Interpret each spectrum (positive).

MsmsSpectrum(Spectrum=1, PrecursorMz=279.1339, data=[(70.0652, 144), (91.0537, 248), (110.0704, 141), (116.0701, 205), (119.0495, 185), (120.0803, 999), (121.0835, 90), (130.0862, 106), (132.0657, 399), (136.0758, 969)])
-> [M+H]+ of C14H18N2O4; a weak lead is tyrosyl-proline, NC(Cc1ccc(O)cc1)C(=O)N1CCCC1C(=O)O or something close to it. (p = 0.53). Retention time: 3.0 min.
Peak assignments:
  136.0758 C8H10NO+
  132.0657 C5H10NO3+
  130.0862 C6H12NO2+
  120.0803 C8H10N+
  119.0495 C8H7O+
  116.0701 C5H10NO2+
  91.0537 C7H7+
  70.0652 C4H8N+
Possible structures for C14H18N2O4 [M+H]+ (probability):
  0.53 tyrosyl-proline, NC(Cc1ccc(O)cc1)C(=O)N1CCCC1C(=O)O
  0.04 NC(Cc1ccccc1)C(=O)N1CC(O)CC1C(=O)O
  0.43 not listed

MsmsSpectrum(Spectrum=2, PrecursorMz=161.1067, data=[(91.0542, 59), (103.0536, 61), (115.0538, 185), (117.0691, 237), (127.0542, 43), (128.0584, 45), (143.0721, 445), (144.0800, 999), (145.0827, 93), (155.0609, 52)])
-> Likely Tryptamine, NCCc1c[nH]c2ccccc12 (C10H12N2, [M+H]+). Likely class: Indoles and derivatives. (p = 0.83). Retention time: 3.0 min.
Peak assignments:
  144.0800 C10H10N+ (loss of NH3)
  143.0721 C10H9N+•
  117.0691 C9H9+ (loss of CH4N2)
  115.0538 C9H7+ (loss of CH6N2)
  103.0536 C8H7+ (loss of C2H6N2)
  91.0542 C7H7+ (loss of C3H6N2)
Possible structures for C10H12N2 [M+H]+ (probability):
  0.83 Tryptamine, NCCc1c[nH]c2ccccc12
  0.17 not listed

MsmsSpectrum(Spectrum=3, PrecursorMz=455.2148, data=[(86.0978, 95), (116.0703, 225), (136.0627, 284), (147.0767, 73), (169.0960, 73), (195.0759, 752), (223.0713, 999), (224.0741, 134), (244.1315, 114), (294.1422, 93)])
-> Low-mass fragments fit 116.0703 C5H10NO2+. Retention time: 3.1 min.

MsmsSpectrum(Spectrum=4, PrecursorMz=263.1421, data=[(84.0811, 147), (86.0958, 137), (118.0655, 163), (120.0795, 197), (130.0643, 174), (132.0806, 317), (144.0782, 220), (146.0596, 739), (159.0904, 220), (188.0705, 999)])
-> The ion is C11H23N2O3S+. This scan alone may not settle the call. Some main peaks are unassigned, so the spectrum may be mixed. Retention time: 3.2 min.

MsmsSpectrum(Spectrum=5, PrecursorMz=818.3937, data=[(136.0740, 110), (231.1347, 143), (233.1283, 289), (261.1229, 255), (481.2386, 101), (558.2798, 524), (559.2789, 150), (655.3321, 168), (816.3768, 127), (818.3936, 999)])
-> Ion formula probably C38H56N7O13+. (p = 0.64). Retention time: 3.3 min.
Peak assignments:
  818.3936 C38H56N7O13+ precursor
  558.2798 C29H40N3O8+
  261.1229 C14H17N2O3+
  233.1283 C13H17N2O2+
  136.0740 C6H8N4+•

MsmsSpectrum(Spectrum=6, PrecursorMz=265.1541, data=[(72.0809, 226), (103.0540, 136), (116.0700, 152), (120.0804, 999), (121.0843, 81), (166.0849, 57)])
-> C14H21N2O3+; most likely C14H20N2O3 as [M+H]+. No structure assigned. (p = 0.97). Retention time: 3.3 min.
Peak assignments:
  166.0849 C9H12NO2+ (loss of C5H9NO)
  120.0804 C8H10N+
  116.0700 C5H10NO2+
  103.0540 C8H7+
  72.0809 C4H10N+
Possible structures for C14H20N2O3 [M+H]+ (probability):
  0.10 Valylphenylalanine, CC(C)C(N)C(=O)NC(Cc1ccccc1)C(=O)O
  0.90 not listed

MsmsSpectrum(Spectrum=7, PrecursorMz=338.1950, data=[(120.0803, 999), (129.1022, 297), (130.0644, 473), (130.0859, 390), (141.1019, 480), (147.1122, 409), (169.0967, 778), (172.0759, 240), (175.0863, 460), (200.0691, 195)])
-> Low-mass fragments fit 147.1122 C6H15N2O2+, 130.0644 C9H8N+, 129.1022 C6H13N2O+, 120.0803 C8H10N+. Possible markers: 130.0644 (indole methylene), 120.0803 (phenylalanine immonium). Retention time: 3.4 min.

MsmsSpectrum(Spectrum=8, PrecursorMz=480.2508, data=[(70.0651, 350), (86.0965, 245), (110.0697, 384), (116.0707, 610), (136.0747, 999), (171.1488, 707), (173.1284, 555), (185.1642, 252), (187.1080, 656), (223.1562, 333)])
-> Low-mass fragments fit 116.0707 C5H10NO2+, 86.0965 C5H12N+, 70.0651 C4H8N+. Possible markers: 86.0965 (leucine or isoleucine immonium), 70.0651 (proline immonium). Retention time: 3.5 min.

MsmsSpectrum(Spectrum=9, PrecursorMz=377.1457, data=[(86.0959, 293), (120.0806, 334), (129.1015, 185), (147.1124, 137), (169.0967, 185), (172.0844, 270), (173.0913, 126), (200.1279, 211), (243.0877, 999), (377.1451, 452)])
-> Tentatively Riboflavin, Cc1cc2nc3c(=O)[nH]c(=O)nc-3n(CC(O)C(O)C(O)CO)c2cc1C (C17H20N4O6, [M+H]+). (p = 0.58). Retention time: 3.5 min.
Peak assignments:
  377.1451 C17H21N4O6+ precursor
  243.0877 C12H11N4O2+
  173.0913 C7H13N2O3+
  169.0967 C8H13N2O2+
  147.1124 C6H15N2O2+
  129.1015 C6H13N2O+
  120.0806 C8H10N+
  86.0959 C5H12N+
Possible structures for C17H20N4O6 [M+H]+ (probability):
  0.58 Riboflavin, Cc1cc2nc3c(=O)[nH]c(=O)nc-3n(CC(O)C(O)C(O)CO)c2cc1C
  0.11 Cc1ccc2c(nc3c(=O)[nH]c(=O)nc-3n2CC(O)C(O)C(O)CO)c1C
  0.31 not listed

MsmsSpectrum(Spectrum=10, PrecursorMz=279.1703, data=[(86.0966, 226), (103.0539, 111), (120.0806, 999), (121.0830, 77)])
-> [M+H]+ of C15H22N2O3; a weak lead is H-Phe-Leu-OH, CC(C)CC(NC(=O)C(N)Cc1ccccc1)C(=O)O or something close to it. Likely class: Carboxylic acids and derivatives. (p = 0.55). Retention time: 3.6 min.
Peak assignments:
  120.0806 C8H10N+
  103.0539 C8H7+
  86.0966 C5H12N+

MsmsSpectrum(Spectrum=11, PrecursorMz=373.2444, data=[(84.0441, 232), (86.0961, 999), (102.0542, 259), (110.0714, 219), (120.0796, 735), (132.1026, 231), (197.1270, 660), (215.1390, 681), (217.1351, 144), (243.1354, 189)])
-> Ion formula probably C17H33N4O5+. (p = 0.52). Retention time: 3.7 min.
Peak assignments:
  243.1354 C14H17N3O+•
  215.1390 C10H19N2O3+
  197.1270 C10H17N2O2+
  120.0796 C8H10N+
  110.0714 C5H8N3+
  102.0542 C4H8NO2+
  86.0961 C5H12N+
  84.0441 C4H6NO+
Possible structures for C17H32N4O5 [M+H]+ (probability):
  0.07 Leu-Gln-Leu, CC(C)CC(N)C(=O)NC(CCC(N)=O)C(=O)NC(CC(C)C)C(=O)O
  0.04 Leu-Gln-Ile, CCC(C)C(NC(=O)C(CCC(N)=O)NC(=O)C(N)CC(C)C)C(=O)O
  0.03 CCC(C)C(NC(=O)C(NC(=O)C(N)CCC(=O)O)C(C)CC)C(N)=O (in silico)
  0.86 not listed

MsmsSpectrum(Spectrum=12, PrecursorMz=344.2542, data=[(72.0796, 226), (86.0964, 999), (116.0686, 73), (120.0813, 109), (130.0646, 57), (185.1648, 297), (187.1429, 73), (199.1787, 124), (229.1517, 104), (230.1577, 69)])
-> [M+H]+ of C17H33N3O4; a weak lead is Val-Leu-Ile, CCC(C)C(NC(=O)C(CC(C)C)NC(=O)C(N)C(C)C)C(=O)O or something close to it. Likely class: Polypeptides. (p = 0.51). Retention time: 3.7 min.
Peak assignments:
  187.1429 C9H19N2O2+
  185.1648 C10H21N2O+
  130.0646 C9H8N+
  120.0813 C8H10N+
  86.0964 C5H12N+
  72.0796 C4H10N+
Possible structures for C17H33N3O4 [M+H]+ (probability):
  0.06 Val-Ile-Ile, CCC(C)C(NC(=O)C(NC(=O)C(N)C(C)C)C(C)CC)C(=O)O
  0.04 Val-Ile-Leu, CCC(C)C(NC(=O)C(N)C(C)C)C(=O)NC(CC(C)C)C(=O)O
  0.03 Val-Leu-Ile, CCC(C)C(NC(=O)C(CC(C)C)NC(=O)C(N)C(C)C)C(=O)O
  0.87 not listed

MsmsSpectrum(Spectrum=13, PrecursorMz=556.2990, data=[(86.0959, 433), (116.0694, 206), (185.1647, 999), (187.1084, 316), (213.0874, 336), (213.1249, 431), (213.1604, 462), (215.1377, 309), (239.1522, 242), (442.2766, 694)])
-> C25H42N5O9+; most likely C25H41N5O9 as [M+H]+. No structure assigned. This scan alone may not settle the call. (p = 0.92). Retention time: 3.7 min.
Peak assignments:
  239.1522 C13H21NO3+•
  215.1377 C10H19N2O3+
  213.1604 C11H21N2O2+
  213.1249 C13H15N3+•
  213.0874 C9H13N2O4+
  185.1647 C10H21N2O+
  116.0694 C5H10NO2+
  86.0959 C5H12N+
Possible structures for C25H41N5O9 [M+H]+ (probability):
  0.19 CC(=O)NC(C(=O)NC(C(=O)NC(C(=O)N1CCCC1C(=O)N1CCCC1C(=O)O)C(C)C)C(C)O)C(C)O (in silico)
  0.81 not listed

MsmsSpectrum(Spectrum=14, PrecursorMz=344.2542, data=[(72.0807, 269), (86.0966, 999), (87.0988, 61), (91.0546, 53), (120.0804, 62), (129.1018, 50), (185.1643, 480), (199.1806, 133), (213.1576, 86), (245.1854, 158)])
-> [M+H]+ of C17H33N3O4; a weak lead is Val-Leu-Ile, CCC(C)C(NC(=O)C(CC(C)C)NC(=O)C(N)C(C)C)C(=O)O or something close to it. (p = 0.51). Retention time: 3.8 min.
Peak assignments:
  245.1854 C12H25N2O3+ (loss of C5H9NO)
  199.1806 C11H23N2O+
  185.1643 C10H21N2O+
  129.1018 C6H13N2O+
  120.0804 C8H10N+
  91.0546 C7H7+
  86.0966 C5H12N+
  72.0807 C4H10N+
Possible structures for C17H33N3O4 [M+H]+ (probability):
  0.06 Val-Ile-Ile, CCC(C)C(NC(=O)C(NC(=O)C(N)C(C)C)C(C)CC)C(=O)O
  0.04 Val-Ile-Leu, CCC(C)C(NC(=O)C(N)C(C)C)C(=O)NC(CC(C)C)C(=O)O
  0.03 Val-Leu-Ile, CCC(C)C(NC(=O)C(CC(C)C)NC(=O)C(N)C(C)C)C(=O)O
  0.87 not listed

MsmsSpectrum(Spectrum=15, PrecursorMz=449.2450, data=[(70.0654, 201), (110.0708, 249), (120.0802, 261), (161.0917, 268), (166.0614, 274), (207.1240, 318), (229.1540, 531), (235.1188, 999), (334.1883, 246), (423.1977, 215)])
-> Reads as magnesium adduct ion (MgC17H37N4O8+). (p = 0.81). Retention time: 4.0 min.

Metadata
Organism: Acinonyx jubatus
Acquired on: maXis
Sample: treatment: diet change to new meat diet; health: unhealthy; method: C18 positive ESI maXis; material: feces; time: Pre-transition
Dataset: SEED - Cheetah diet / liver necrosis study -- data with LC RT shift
